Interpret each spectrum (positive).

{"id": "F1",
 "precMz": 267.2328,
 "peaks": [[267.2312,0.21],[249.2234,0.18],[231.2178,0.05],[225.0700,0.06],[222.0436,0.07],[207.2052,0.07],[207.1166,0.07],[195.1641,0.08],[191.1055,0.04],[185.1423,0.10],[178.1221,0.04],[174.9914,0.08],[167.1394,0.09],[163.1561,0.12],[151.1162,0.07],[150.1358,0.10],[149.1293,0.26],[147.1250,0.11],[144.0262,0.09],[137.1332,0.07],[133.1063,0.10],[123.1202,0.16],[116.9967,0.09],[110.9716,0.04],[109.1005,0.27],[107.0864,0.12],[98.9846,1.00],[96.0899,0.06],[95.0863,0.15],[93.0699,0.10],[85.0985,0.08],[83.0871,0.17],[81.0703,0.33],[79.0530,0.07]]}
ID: Likely formula C17H30O2 ([M+H]+, ion C17H31O2+). Much of the strong signal is not assigned to this ion. It comes off at 223 s.

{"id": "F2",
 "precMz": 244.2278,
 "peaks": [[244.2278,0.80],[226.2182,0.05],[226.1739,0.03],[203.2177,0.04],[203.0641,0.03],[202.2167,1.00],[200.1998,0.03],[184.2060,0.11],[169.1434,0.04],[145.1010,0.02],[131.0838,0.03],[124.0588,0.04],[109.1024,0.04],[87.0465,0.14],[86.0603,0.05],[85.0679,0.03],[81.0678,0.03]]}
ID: Ion formula C14H30NO2+; adduct and structure open. This scan alone may not settle the call. It comes off at 224 s.
Annotated peaks: 86.0603 = C4H8NO+ | 184.2060 = C12H26N+ | 202.2167 = C12H28NO+ | 226.2182 = C14H28NO+ | 244.2278 = precursor

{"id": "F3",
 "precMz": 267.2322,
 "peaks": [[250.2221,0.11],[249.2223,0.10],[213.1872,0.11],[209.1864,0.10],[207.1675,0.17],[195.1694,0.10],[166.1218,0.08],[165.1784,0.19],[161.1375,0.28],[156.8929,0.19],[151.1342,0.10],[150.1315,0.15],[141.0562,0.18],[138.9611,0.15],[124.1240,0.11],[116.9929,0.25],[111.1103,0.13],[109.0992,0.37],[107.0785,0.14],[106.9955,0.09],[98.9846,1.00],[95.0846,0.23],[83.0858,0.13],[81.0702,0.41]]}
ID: Likely formula C17H30O2 ([M+H]+, ion C17H31O2+). Much of the strong signal is not assigned to this ion. It comes off at 224 s.

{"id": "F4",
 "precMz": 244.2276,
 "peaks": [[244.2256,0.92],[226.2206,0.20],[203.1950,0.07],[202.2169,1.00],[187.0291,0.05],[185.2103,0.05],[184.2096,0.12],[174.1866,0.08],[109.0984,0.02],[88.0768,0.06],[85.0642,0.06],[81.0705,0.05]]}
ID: Losses from the precursor: C2H2O to 202.2169. Formula candidates: C14H30NO2+, score 0.90. Top candidate: [M+H]+ of C14H29NO2. If C14H30NO2+: fragments: 202.2169 C12H28NO+, 174.1866 C10H24NO+, 88.0768 C4H10NO+, 85.0642 C5H9O+, 81.0705 C6H9+. It comes off at 225 s.

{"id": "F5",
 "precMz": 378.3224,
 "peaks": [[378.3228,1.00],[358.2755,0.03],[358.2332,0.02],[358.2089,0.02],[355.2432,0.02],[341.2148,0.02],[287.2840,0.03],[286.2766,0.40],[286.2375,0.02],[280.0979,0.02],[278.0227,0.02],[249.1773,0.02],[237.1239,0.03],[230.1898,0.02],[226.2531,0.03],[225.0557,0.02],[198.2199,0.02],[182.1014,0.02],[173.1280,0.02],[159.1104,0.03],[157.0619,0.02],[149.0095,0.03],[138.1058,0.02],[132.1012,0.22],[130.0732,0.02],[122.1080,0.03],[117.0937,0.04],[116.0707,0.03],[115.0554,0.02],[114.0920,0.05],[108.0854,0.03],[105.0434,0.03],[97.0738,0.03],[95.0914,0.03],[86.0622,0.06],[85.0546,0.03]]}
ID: Formula candidates: C20H44NO5+, score 0.53. If C20H44NO5+: fragment formulas: 286.2766 C17H36NO2+, 226.2531 C15H32N+, 115.0554 C9H7+. It comes off at 226 s.

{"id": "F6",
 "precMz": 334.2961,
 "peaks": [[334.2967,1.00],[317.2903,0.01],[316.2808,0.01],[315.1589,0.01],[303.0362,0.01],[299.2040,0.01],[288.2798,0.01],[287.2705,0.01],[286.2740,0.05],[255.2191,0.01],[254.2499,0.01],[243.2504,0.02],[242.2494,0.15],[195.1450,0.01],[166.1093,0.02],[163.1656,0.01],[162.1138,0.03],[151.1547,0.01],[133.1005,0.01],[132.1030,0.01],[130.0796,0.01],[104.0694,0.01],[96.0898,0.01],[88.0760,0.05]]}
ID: Likely formula C18H39NO4 ([M+H]+, ion C18H40NO4+). It comes off at 228 s.
Possible structures for C18H39NO4 [M+H]+ (probability): 0.12 CCCCCCCCCCCC[N+]([O-])(CCO)CCOCCO (in silico) | 0.12 3-[2,3-dihydroxypropyl(dodecyl)amino]propane-1,2-diol, CCCCCCCCCCCCN(CC(O)CO)CC(O)CO | 0.76 not listed
Annotated peaks: 88.0760 = C4H10NO+ | 132.1030 = C6H14NO2+ | 133.1005 = C10H13+ | 162.1138 = C7H16NO3+ | 242.2494 = C15H32NO+ | 254.2499 = C16H32NO+ | 286.2740 = C17H36NO2+ | 334.2967 = precursor

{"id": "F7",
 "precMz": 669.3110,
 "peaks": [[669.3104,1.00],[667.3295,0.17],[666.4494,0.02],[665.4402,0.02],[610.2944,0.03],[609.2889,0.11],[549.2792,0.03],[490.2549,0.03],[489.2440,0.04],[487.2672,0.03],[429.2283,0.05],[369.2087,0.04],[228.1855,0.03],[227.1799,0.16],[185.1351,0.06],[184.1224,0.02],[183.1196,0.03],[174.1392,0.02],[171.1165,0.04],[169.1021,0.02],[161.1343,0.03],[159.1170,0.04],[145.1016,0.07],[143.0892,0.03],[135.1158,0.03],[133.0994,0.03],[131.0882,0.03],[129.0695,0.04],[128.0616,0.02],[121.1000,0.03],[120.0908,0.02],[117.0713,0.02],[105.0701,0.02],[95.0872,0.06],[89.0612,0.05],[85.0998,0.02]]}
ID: Best ion formula, uncertain: C31H50NaO14+. This scan alone may not settle the call. It comes off at 229 s.
Annotated peaks: 105.0701 = C8H9+ | 117.0713 = C9H9+ | 128.0616 = C10H8+• | 129.0695 = C10H9+ | 145.1016 = C11H13+ | 159.1170 = C12H15+ | 169.1021 = C13H13+ | 171.1165 = C13H15+ | 227.1799 = C17H23+ | 429.2283 = C23H34NaO6+ | 489.2440 = C25H38NaO8+ | 490.2549 = C25H39NaO8+• | 609.2889 = C29H46NaO12+ | 669.3104 = precursor

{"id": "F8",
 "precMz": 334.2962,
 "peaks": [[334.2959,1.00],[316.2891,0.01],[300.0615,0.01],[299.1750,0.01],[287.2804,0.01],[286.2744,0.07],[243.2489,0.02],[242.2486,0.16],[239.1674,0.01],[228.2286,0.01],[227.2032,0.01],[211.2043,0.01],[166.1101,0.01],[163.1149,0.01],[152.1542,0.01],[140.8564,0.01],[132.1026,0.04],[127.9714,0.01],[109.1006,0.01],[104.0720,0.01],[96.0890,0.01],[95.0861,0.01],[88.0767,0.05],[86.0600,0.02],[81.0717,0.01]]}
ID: Likely formula C18H39NO4 ([M+H]+, ion C18H40NO4+). It comes off at 230 s.
Possible structures for C18H39NO4 [M+H]+ (probability): 0.12 CCCCCCCCCCCC[N+]([O-])(CCO)CCOCCO (in silico) | 0.12 3-[2,3-dihydroxypropyl(dodecyl)amino]propane-1,2-diol, CCCCCCCCCCCCN(CC(O)CO)CC(O)CO | 0.76 not listed
Annotated peaks: 86.0600 = C4H8NO+ | 88.0767 = C4H10NO+ | 95.0861 = C7H11+ | 104.0720 = C4H10NO2+ | 109.1006 = C8H13+ | 132.1026 = C6H14NO2+ | 242.2486 = C15H32NO+ | 286.2744 = C17H36NO2+ | 334.2959 = precursor

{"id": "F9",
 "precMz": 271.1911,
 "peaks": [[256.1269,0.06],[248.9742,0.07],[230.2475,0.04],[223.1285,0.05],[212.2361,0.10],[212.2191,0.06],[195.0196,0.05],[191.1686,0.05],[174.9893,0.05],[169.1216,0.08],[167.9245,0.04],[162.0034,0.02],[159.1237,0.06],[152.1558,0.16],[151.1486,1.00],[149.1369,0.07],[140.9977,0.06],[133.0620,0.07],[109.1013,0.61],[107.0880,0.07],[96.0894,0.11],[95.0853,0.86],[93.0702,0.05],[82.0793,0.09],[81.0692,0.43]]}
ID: Likely formula C15H26O4 ([M+H]+, ion C15H27O4+). It comes off at 231 s.
Possible structures for C15H26O4 [M+H]+ (probability): 0.08 [(Z)-2-acetyloxyundec-5-enyl] acetate, CCCCCC=CCCC(COC(C)=O)OC(C)=O | 0.04 CC(=O)OCCC1C(C)(C)CCCC1(C)OC(C)=O | 0.03 CCCCCC=CCC(CCOC(C)=O)OC(C)=O (in silico) | 0.85 not listed
Annotated peaks: 81.0692 = C6H9+ | 93.0702 = C7H9+ | 95.0853 = C7H11+ | 109.1013 = C8H13+ | 151.1486 = C11H19+ | 169.1216 = C10H17O2+

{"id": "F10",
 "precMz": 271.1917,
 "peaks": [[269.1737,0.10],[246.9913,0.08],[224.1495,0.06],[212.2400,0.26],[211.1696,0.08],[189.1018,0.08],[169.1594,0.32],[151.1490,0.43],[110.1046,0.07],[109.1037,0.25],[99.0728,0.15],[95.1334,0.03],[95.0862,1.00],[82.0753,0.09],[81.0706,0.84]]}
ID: Likely formula C15H26O4 ([M+H]+, ion C15H27O4+). It comes off at 231 s.
Possible structures for C15H26O4 [M+H]+ (probability): 0.08 [(Z)-2-acetyloxyundec-5-enyl] acetate, CCCCCC=CCCC(COC(C)=O)OC(C)=O | 0.04 CC(=O)OCCC1C(C)(C)CCCC1(C)OC(C)=O | 0.03 CCCCCC=CCC(CCOC(C)=O)OC(C)=O (in silico) | 0.85 not listed
Annotated peaks: 81.0706 = C6H9+ | 95.0862 = C7H11+ | 151.1490 = C11H19+ | 169.1594 = C11H21O+ | 211.1696 = C13H23O2+

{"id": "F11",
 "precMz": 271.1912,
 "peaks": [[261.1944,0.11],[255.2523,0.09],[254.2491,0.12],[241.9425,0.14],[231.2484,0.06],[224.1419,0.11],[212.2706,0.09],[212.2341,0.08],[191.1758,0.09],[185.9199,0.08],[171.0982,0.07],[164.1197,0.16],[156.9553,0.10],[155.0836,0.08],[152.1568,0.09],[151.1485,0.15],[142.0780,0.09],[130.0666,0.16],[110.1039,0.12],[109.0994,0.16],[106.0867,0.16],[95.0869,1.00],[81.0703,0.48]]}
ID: Best ion formula, uncertain: C15H27O4+. It comes off at 232 s.
Annotated peaks: 81.0703 = C6H9+ | 95.0869 = C7H11+ | 151.1485 = C11H19+ | 164.1197 = C11H16O+• | 224.1419 = C13H20O3+•

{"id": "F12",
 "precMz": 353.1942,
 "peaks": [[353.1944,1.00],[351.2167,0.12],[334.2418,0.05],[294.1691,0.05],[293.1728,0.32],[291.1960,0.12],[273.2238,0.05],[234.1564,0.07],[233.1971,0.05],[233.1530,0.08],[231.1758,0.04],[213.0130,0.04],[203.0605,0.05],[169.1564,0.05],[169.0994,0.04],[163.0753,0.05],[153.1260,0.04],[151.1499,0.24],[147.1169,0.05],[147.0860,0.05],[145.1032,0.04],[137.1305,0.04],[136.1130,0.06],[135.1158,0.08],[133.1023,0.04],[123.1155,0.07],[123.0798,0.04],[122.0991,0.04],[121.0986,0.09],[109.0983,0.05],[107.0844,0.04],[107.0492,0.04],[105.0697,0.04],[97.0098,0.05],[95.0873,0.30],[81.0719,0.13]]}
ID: Best ion formula, uncertain: C17H30NaO6+. It comes off at 232 s.

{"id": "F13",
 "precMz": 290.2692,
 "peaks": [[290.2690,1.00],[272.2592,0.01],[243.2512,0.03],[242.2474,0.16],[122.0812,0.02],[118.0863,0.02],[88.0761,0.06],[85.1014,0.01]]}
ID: Likely formula C16H35NO3 ([M+H]+, ion C16H36NO3+). Likely class: Organonitrogen compounds. It comes off at 233 s.
Possible structures for C16H35NO3 [M+H]+ (probability): 0.46 N,N-bis(2-hydroxyethyl)dodecan-1-amine oxide, CCCCCCCCCCCC[N+]([O-])(CCO)CCO | 0.54 not listed
Annotated peaks: 88.0761 = C4H10NO+ | 118.0863 = C5H12NO2+ | 122.0812 = C4H12NO3+ | 242.2474 = C15H32NO+ | 272.2592 = C16H34NO2+ | 290.2690 = precursor

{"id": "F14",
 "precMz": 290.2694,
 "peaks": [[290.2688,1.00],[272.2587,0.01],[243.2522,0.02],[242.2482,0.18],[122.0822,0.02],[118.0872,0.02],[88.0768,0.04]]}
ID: Likely formula C16H35NO3 ([M+H]+, ion C16H36NO3+). Likely class: Organonitrogen compounds. It comes off at 234 s.
Possible structures for C16H35NO3 [M+H]+ (probability): 0.46 N,N-bis(2-hydroxyethyl)dodecan-1-amine oxide, CCCCCCCCCCCC[N+]([O-])(CCO)CCO | 0.54 not listed
Annotated peaks: 88.0768 = C4H10NO+ | 118.0872 = C5H12NO2+ | 122.0822 = C4H12NO3+ | 242.2482 = C15H32NO+ | 272.2587 = C16H34NO2+ | 290.2688 = precursor

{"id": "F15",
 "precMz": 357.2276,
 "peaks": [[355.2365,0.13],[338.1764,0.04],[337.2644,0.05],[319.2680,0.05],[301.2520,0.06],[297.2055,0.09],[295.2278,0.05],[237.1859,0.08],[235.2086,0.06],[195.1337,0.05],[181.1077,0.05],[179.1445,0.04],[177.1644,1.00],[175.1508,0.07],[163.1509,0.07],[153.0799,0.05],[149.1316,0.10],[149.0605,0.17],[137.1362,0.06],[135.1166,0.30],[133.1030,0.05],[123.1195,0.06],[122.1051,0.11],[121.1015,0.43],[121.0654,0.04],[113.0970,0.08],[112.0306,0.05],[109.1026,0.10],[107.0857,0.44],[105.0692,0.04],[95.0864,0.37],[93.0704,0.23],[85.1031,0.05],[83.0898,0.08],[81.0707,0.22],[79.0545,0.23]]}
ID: Likely formula C19H32O6 ([M+H]+, ion C19H33O6+). This scan alone may not settle the call. It comes off at 235 s.
Annotated peaks: 79.0545 = C6H7+ | 81.0707 = C6H9+ | 93.0704 = C7H9+ | 95.0864 = C7H11+ | 105.0692 = C8H9+ | 107.0857 = C8H11+ | 109.1026 = C8H13+ | 113.0970 = C7H13O+ | 121.0654 = C8H9O+ | 121.1015 = C9H13+ | 135.1166 = C10H15+ | 149.0605 = C9H9O2+ | 177.1644 = C13H21+ | 179.1445 = C12H19O+ | 181.1077 = C7H17O5+ | 237.1859 = C15H25O2+ | 295.2278 = C18H31O3+ | 297.2055 = C17H29O4+

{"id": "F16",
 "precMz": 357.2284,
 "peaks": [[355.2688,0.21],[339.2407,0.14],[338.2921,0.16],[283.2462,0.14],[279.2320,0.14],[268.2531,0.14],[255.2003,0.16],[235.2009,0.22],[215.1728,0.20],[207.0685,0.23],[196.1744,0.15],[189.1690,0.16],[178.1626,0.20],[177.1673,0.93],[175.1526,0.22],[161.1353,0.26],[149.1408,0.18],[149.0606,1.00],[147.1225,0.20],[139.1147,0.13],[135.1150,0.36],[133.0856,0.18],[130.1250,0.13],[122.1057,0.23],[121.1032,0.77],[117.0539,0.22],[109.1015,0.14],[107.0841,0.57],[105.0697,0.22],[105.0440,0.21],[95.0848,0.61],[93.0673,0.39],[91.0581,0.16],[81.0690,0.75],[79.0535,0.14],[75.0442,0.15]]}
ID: Likely formula C19H32O6 ([M+H]+, ion C19H33O6+). Much of the strong signal is not assigned to this ion. It comes off at 236 s.

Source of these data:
Source: Homo sapiens
Instrument: maXis
Preparation in this study: Fecal extracts analysed by untargeted LC-MS/MS on a Bruker maXis qTOF mass spectrometer.
Run details: material: feces; plant types per week: fewer than 5; method: maXis qTOF LC-MS/MS
Project: Feature-Based Molecular Networking Workshop - American Gut subset with metadata for plant consumption
Repository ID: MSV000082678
